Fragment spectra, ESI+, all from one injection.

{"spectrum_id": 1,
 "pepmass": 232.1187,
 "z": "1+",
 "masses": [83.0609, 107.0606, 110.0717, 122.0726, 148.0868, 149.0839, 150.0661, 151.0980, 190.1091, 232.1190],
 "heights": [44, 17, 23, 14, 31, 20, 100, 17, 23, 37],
 "label": ["C4H7N2+", "C6H7N2+", "C5H8N3+", "", "C8H10N3+ loss of C3H4N2O", "C9H11NO+•", "C7H8N3O+ loss of C4H6N2", "C7H11N4+ loss of C4H3NO", "C9H12N5+ loss of C2H2O", "C11H14N5O+ (precursor)"]}
Annotation: Tentative composition C11H14N5O+. This ion alone may not settle the call. Estimated probability 0.85. Elutes at 378 s.

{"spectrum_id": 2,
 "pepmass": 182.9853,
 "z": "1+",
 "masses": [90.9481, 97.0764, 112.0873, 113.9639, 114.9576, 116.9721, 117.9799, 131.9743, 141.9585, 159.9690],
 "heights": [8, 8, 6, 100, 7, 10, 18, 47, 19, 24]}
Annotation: Likely inorganic or metal-containing ion. Estimated probability 0.80. Elutes at 379 s.

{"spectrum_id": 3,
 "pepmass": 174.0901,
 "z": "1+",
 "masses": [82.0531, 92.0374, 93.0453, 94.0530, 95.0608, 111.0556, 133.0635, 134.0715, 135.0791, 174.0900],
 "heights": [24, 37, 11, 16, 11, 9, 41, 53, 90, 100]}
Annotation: By mass alone: 134.0715 C7H8N3+. Elutes at 380 s.

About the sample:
Listed for the study as a whole: Homo sapiens, environmental samples
Instrument: Orbitrap (Q-Exactive)
Study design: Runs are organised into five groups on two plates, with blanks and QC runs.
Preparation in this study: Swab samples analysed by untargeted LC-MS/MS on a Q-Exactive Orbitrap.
Material: swab
